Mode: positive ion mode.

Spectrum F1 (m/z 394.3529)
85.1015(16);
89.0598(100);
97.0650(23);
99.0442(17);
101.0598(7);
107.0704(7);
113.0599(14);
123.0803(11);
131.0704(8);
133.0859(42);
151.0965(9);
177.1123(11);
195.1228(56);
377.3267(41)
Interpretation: C21H48NO5+; most likely C21H44O5 as [M+NH4]+. No structure assigned. A better scan would help confirm this. Estimated probability 0.91. Elutes at 11.1 min.
Fragment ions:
377.3267 C21H45O5+
195.1228 C8H19O5+
151.0965 C6H15O4+
131.0704 C6H11O3+
113.0599 C6H9O2+
107.0704 C4H11O3+
101.0598 C5H9O2+
99.0442 C5H7O2+
97.0650 C6H9O+
85.1015 C6H13+
Structure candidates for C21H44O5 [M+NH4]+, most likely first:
2-[2-[2-(2-tridecoxyethoxy)ethoxy]ethoxy]ethanol, CCCCCCCCCCCCCOCCOCCOCCOCCO 12%
2-[2-[2-(2-tridecan-7-yloxyethoxy)ethoxy]ethoxy]ethanol, CCCCCCC(CCCCCC)OCCOCCOCCOCCO 6%
CCCCCCCCCCCC(C)OCCOCCOCCOCCO (in silico) 4%
none of these 78%

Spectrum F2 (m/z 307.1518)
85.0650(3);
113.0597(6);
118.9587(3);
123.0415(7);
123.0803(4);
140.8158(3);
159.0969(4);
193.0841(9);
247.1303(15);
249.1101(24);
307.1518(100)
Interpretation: Tentative composition C15H24NaO5+. Estimated probability 0.89. Elutes at 8.6 min.
Fragment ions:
307.1518 precursor
249.1101 C12H18NaO4+
247.1303 C13H20NaO3+
113.0597 C6H9O2+
85.0650 C5H9O+

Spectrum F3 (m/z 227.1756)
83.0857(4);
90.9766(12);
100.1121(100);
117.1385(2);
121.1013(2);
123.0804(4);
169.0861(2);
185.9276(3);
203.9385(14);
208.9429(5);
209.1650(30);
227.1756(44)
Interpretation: C12H23N2O2+; most likely C12H22N2O2 as [M+H]+. No structure assigned. Estimated probability 0.83. Elutes at 13.8 min.
Fragment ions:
227.1756 precursor
209.1650 C12H21N2O+
100.1121 C6H14N+
83.0857 C6H11+
Structure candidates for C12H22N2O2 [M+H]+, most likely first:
1,8-diazacyclotetradecane-2,7-dione, O=C1CCCCC(=O)NCCCCCCN1 38%
none of these 62%

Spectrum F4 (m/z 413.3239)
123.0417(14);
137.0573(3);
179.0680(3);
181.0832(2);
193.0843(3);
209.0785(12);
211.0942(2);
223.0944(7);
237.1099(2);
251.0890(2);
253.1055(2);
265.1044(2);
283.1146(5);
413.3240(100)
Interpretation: Tentative composition C22H46NaO5+. This ion alone may not settle the call. Elutes at 11.4 min.

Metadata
Organism listed for the study: Coral
Instrument: Q Exactive
Project: Coral Organelles
